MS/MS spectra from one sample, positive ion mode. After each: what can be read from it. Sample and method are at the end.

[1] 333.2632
297.2394 17
280.2331 18
279.2296 100 C18H31O2+ loss of 3 H2O
261.2192 9 C18H29O+ loss of H8O4
251.2469 4
217.1476 4
203.1261 4
195.1341 5
187.1321 5 C10H19O3+
183.1337 4
181.1235 3
169.1192 16
151.1499 4
147.1172 5 C11H15+
145.1165 6
137.9999 3
135.1176 7
133.1010 4 C10H13+
131.0881 7
127.1119 10 C8H15O+
121.0998 8
113.0925 4
111.1167 6 C8H15+
109.1002 10 C8H13+
95.0867 6
81.0644 3
-> Ion formula C18H37O5+; adduct and structure open. This scan alone may not settle the call. Estimated probability 0.96. Eluted at 4.8 min.
Candidates for C18H36O5 [M+H]+, with the chance of each: 0.07 Isophloionolic acid, O=C(O)CCCCCCCC(O)C(O)CCCCCCCCO; 0.04 9,10,12-trihydroxyoctadecanoic acid, CCCCCCC(O)CC(O)C(O)CCCCCCCC(=O)O; 0.04 9,10,13-trihydroxystearic acid, CCCCCC(O)CCC(O)C(O)CCCCCCCC(=O)O; 0.85 something else

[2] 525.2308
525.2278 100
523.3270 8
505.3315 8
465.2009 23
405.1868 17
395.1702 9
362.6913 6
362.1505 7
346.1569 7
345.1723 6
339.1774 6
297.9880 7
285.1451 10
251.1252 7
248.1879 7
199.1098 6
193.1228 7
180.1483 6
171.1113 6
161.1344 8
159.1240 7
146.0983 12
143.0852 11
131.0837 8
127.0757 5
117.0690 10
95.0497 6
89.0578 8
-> Best ion formula, uncertain: C24H38NaO11+. This scan alone may not settle the call. Eluted at 4.9 min.

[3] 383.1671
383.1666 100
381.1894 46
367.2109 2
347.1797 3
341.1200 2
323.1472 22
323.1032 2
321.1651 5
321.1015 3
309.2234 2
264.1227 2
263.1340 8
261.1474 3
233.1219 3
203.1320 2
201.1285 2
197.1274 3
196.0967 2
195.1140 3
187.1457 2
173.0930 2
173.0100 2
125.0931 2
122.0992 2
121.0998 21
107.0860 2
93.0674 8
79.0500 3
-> Best ion formula, uncertain: C17H28NaO8+. This scan alone may not settle the call. Eluted at 4.7 min.

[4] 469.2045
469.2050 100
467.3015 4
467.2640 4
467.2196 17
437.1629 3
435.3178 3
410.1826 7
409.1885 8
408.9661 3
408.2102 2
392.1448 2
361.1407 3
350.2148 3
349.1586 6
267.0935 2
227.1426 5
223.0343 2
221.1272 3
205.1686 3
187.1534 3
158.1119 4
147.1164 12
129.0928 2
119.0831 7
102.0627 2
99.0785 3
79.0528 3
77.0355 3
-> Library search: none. No confident formula. Fragments with one fitting formula: 147.1164 C11H15+. Eluted at 4.9 min.

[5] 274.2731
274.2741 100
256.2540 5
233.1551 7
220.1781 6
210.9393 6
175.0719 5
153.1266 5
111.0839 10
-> Ion formula C16H36NO2+; adduct and structure open. This scan alone may not settle the call. Eluted at 4.8 min.

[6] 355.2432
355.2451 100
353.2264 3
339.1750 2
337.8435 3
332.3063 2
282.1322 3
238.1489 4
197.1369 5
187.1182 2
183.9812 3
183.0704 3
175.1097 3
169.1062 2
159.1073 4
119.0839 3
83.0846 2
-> Best ion formula, uncertain: C18H36NaO5+. Another ion of the same compound would help confirm this. Eluted at 4.8 min.

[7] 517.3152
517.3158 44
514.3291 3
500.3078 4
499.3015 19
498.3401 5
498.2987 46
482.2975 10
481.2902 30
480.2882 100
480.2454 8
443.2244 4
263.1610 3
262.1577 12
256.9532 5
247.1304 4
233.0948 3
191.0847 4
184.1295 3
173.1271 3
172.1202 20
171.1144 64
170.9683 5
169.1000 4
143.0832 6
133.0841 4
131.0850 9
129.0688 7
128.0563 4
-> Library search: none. No confident formula. Fragments with one fitting formula: 131.0850 C10H11+, 129.0688 C10H9+. Eluted at 4.7 min.

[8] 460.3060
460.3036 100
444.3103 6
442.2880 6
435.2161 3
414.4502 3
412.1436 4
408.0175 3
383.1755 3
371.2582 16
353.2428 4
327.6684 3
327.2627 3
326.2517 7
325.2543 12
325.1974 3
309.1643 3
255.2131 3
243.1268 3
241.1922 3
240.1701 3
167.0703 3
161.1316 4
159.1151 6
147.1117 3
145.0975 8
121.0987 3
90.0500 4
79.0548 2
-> Best ion formula, uncertain: C27H42NO5+. Eluted at 4.7 min.

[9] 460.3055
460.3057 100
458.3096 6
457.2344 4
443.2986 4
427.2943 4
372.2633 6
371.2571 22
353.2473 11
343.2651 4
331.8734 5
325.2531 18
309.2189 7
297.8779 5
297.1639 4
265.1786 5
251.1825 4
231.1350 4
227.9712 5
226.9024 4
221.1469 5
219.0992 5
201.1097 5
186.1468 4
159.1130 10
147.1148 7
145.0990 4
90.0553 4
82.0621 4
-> Best ion formula, uncertain: C27H42NO5+. This scan alone may not settle the call. Eluted at 4.8 min.

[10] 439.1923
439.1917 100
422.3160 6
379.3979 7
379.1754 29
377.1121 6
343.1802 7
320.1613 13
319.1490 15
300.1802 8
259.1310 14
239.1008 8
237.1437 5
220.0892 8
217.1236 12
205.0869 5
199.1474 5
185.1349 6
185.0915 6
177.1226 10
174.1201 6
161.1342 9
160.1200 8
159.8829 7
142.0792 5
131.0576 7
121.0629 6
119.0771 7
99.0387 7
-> Best ion formula, uncertain: C20H32NaO9+. This scan alone may not settle the call. Eluted at 4.6 min.

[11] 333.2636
316.2610 5
298.2534 15
297.2406 10 C18H33O3+ loss of 2 H2O
280.2356 18
279.2314 100 C18H31O2+ loss of 3 H2O
279.1860 6
224.1817 6
203.1308 9
202.1507 7
201.1465 8
185.1160 7
165.1327 8
153.1227 7
147.1191 6
139.0766 6
135.1154 10
133.0977 17
127.1098 12
121.1014 10 C9H13+
109.1004 9 C8H13+
107.0820 10
99.0836 6
98.1075 5
97.0644 10 C6H9O+
95.0869 8
93.0690 13 C7H9+
83.0856 6 C6H11+
81.0706 5 C6H9+
-> Ion C18H37O5+, likely [M+H]+ of C18H36O5; structure open. Likely class: Fatty Acyls. Estimated probability 0.82. Eluted at 4.8 min.

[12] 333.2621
331.2244 9
331.1868 9
324.2394 6
315.2473 9
309.2072 6
298.2520 7
296.1105 7
280.2358 28
279.2295 100 C18H31O2+ loss of 3 H2O
275.8967 6
217.1410 15
216.1280 6
201.1431 7
201.1234 7
199.1317 6
187.1410 14
183.1398 11
178.0827 7
165.1677 6
151.1447 6
139.1095 11
137.1305 10
127.1126 18
113.0940 9
108.0249 6
96.0861 7
85.0997 10
81.0716 6
-> Ion C18H37O5+, likely [M+H]+ of C18H36O5; structure open. This scan alone may not settle the call. Estimated probability 0.76. Eluted at 4.8 min.

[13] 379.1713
379.1696 100 C18H28NaO7+ (precursor)
377.1789 6
361.2905 5
355.9683 6
319.1486 13
312.8924 9
302.1609 21
301.1622 61
273.1855 6
261.1530 5
259.1334 14 C16H19O3+
255.2339 6
242.1455 6
241.1432 7 C13H21O4+
238.1514 8
237.1450 17 C12H22NaO3+
229.1902 6
177.1248 35 C10H18NaO+
159.1128 6
137.1254 5
135.0764 6
133.0786 11
122.1018 12
121.0994 85
116.0575 5
93.0680 40
81.0693 7 C6H9+
79.0534 16 C6H7+
-> Best ion formula, uncertain: C18H28NaO7+. This scan alone may not settle the call. Estimated probability 0.76. Eluted at 4.6 min.

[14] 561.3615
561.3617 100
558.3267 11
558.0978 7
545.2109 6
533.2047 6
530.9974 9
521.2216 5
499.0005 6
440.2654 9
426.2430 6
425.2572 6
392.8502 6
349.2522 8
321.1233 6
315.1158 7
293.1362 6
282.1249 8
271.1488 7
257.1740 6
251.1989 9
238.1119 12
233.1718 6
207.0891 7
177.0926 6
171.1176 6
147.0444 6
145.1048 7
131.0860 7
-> Best ion formula, uncertain: C27H54NaO10+. Another ion of the same compound would help confirm this. Eluted at 4.9 min.

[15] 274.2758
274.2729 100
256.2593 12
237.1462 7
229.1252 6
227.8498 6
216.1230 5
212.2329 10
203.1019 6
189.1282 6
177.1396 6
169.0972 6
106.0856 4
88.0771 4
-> Ion formula C16H36NO2+; adduct and structure open. This scan alone may not settle the call. Eluted at 4.9 min.

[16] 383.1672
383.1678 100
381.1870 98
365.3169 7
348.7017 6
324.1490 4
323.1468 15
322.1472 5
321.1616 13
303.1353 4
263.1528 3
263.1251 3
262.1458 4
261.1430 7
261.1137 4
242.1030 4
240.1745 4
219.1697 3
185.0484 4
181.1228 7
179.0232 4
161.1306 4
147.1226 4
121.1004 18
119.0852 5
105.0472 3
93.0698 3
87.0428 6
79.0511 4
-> Best ion formula, uncertain: C17H28NaO8+. This scan alone may not settle the call. Eluted at 4.7 min.

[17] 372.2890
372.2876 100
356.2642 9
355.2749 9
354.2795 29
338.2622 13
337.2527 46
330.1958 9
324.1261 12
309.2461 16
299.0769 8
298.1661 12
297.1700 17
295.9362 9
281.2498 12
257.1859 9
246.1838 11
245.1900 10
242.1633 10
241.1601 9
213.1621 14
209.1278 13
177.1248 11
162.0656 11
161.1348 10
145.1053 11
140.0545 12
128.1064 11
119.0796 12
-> Best ion formula, uncertain: C24H38NO2+. Eluted at 4.6 min.

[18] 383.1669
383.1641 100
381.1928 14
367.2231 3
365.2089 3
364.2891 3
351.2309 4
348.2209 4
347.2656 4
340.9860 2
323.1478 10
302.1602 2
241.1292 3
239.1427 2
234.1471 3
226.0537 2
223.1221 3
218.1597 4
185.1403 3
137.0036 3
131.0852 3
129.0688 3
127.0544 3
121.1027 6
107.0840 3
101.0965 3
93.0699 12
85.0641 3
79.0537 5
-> Best ion formula, uncertain: C17H28NaO8+. This scan alone may not settle the call. Eluted at 4.6 min.

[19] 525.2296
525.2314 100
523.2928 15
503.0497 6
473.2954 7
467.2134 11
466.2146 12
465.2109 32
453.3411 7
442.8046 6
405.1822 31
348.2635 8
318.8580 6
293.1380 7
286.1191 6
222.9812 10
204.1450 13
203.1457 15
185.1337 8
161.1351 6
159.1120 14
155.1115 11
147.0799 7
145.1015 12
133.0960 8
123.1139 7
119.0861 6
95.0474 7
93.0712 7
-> Best ion formula, uncertain: C24H38NaO11+. This scan alone may not settle the call. Eluted at 4.9 min.

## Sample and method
Organism: Homo sapiens
MS platform: maXis
Study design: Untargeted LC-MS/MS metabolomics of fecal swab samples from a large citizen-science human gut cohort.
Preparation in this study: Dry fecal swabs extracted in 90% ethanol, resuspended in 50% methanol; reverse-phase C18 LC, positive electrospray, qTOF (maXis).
Material: feces
Clinical group: unhealthy (not otherwise specified)
Extract: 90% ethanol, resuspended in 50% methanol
Title: AmericanGut3K dataset
Keywords: Fecal
Repository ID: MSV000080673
